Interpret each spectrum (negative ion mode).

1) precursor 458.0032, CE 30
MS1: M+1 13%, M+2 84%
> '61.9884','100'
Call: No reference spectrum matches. Formula candidates: C22H14Cl2NO4S-, score 0.37. Retention 359 s.

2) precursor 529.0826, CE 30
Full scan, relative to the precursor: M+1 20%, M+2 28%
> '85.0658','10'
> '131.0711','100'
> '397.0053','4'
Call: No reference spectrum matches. No formula scored well. Retention 364 s.

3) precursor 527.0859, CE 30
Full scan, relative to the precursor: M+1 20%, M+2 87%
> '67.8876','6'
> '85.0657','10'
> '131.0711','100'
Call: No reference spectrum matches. Formula candidates: C22H23O13S-, score 0.13. Retention 365 s.

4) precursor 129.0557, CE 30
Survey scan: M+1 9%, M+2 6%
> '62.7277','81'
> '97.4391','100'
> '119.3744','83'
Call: Ion formula C6H9O3-; adduct and structure open. This scan alone may not settle the call. Some main peaks are unassigned, so the spectrum may be mixed. Retention 365 s.

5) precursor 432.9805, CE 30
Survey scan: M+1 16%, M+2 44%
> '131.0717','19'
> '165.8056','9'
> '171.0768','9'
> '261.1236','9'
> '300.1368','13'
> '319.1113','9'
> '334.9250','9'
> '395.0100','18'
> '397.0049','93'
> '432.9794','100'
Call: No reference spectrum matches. No formula scored well. Retention 366 s.

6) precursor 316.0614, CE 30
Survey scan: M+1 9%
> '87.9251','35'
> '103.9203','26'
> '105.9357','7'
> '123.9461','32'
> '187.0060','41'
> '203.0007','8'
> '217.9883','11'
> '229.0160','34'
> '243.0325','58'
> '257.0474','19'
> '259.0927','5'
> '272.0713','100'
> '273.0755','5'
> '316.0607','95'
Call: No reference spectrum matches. Formula candidates: C11H14N3O6S-, score 0.55. Top candidate: [M-H]- of C11H15N3O6S. Under C11H14N3O6S-: fragments: 272.0713 C10H14N3O4S-, 243.0325 C10H11O5S-, 217.9883 C5H4N3O5S-, 187.0060 C7H7O4S-. Losses from the precursor: CO2 to 272.0713. Retention 368 s.

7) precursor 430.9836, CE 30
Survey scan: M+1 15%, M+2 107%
> '65.9225','8'
> '68.0800','55'
> '131.0711','11' <C6H11O3->
> '157.0513','8' <C7H9O4->
> '300.1356','21'
> '327.1042','8'
> '346.2759','9'
> '359.0327','13'
> '392.8220','9'
> '395.0068','100' <C12H18Cl3O8- loss of HCl>
> '418.0070','9'
> '430.9832','98' <C12H19Cl4O8- (precursor)>
Call: [M+Cl]- of C12H19Cl3O8; a weak lead is Sucralose, OCC1OC(OC2(CCl)OC(CCl)C(O)C2O)C(O)C(O)C1Cl or something close to it. Another ion of the same compound would help confirm this. Retention 369 s.

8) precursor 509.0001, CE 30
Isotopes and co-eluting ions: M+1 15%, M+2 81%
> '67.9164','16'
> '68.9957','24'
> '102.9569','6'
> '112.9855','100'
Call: Likely inorganic or metal-containing ion. Retention 373 s.

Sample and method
MS platform: Thermo Scientific Q Exactive Plus
